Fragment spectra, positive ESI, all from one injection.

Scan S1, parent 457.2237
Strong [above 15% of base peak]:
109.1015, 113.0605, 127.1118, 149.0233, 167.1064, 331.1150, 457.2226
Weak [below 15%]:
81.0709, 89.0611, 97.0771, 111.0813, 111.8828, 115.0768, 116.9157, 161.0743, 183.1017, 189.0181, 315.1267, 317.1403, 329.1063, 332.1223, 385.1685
Low-mass fragments fit 127.1118 C8H15O+, 113.0605 C6H9O2+, 109.1015 C8H13+. RT = 6.3 min

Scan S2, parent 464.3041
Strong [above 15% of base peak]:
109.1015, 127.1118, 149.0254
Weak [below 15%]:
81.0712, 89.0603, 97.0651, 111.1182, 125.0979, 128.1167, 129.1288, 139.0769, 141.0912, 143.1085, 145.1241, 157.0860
Formula candidates: C23H46NO6S+ (score 0.42, explains 56%). Low-mass fragments fit 157.0860 C8H13O3+, 141.0912 C8H13O2+, 127.1118 C8H15O+, 109.1015 C8H13+, 97.0651 C6H9O+, 89.0603 C4H9O2+. RT = 6.3 min

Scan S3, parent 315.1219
Strong [above 15% of base peak]:
105.0339 [C7H5O+], 149.0597 [C9H9O2+]
Weak [below 15%]:
150.0632, 167.1069 [C10H15O2+], 189.0185, 315.1202 [precursor]
[M+H]+ of C18H18O5; probably Diethylene glycol dibenzoate, O=C(OCCOCCOC(=O)c1ccccc1)c1ccccc1 or a near isomer. (p = 0.89). RT = 6.3 min.
Structure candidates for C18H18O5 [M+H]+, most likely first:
  Diethylene glycol dibenzoate, O=C(OCCOCCOC(=O)c1ccccc1)c1ccccc1 0.42
  something else 0.58

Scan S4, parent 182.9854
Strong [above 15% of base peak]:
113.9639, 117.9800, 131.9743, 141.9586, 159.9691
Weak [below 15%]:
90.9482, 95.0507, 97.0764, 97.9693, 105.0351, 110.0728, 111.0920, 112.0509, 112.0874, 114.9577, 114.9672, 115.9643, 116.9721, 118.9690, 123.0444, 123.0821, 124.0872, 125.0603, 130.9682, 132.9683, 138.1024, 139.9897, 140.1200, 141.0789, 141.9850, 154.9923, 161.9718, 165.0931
Reads as inorganic or metal-containing ion. (p = 0.80). RT = 6.3 min

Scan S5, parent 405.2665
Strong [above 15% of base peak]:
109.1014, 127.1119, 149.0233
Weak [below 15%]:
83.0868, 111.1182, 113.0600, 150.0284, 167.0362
Formula candidates: C21H41O5S+ (score 0.17, explains 50%). Low-mass fragments fit 127.1119 C8H15O+, 113.0600 C6H9O2+, 109.1014 C8H13+. RT = 6.3 min

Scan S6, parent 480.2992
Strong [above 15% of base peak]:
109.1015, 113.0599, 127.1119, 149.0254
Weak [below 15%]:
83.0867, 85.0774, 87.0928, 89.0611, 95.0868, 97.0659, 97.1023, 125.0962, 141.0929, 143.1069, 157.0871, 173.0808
Low-mass fragments fit 143.1069 C8H15O2+, 127.1119 C8H15O+, 113.0599 C6H9O2+, 109.1015 C8H13+. RT = 6.3 min

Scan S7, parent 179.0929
Strong [above 15% of base peak]:
95.0608 [C5H7N2+], 137.0822 [C6H9N4+], 179.0927 [precursor]
Weak [below 15%]:
81.0454, 83.0610, 96.0561 [C4H6N3+], 97.0765 [C5H9N2+], 110.0716 [C5H8N3+], 111.0920 [C6H11N2+], 111.9686, 112.0872 [C5H10N3+], 116.9722, 120.0559 [C6H6N3+], 121.0761, 122.0716 [C6H8N3+], 136.0870 [C7H10N3+], 137.1053, 138.0678, 138.0862, 138.1024, 139.0614 [C5H7N4O+], 139.0977, 139.9878, 155.9746, 161.0820 [C8H9N4+], 162.1023
C8H11N4O+; most likely C8H10N4O as [M+H]+. No structure assigned. (p = 0.84). RT = 6.3 min

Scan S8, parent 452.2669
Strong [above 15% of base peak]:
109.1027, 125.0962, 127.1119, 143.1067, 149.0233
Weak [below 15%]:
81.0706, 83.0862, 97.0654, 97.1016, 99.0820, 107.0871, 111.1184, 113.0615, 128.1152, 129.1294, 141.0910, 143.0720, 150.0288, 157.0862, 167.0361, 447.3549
Formula candidates: C21H42NO7S+ (score 0.22, explains 68%). Low-mass fragments fit 157.0862 C8H13O3+, 143.1067 C8H15O2+, 141.0910 C8H13O2+, 127.1119 C8H15O+, 97.1016 C7H13+, 97.0654 C6H9O+, 83.0862 C6H11+, 81.0706 C6H9+. RT = 6.3 min

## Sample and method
Species named by the depositors: Bike
Instrument: Q Exactive
Preparation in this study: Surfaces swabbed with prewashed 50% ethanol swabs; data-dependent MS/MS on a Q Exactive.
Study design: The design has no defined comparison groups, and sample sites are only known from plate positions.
Extract: 50% ethanol swab
Material: swab of bike, helmet or lock surface
Setting: bike and helmet surfaces
Dataset: Wide MS Course Human Habitat Group 1
MassIVE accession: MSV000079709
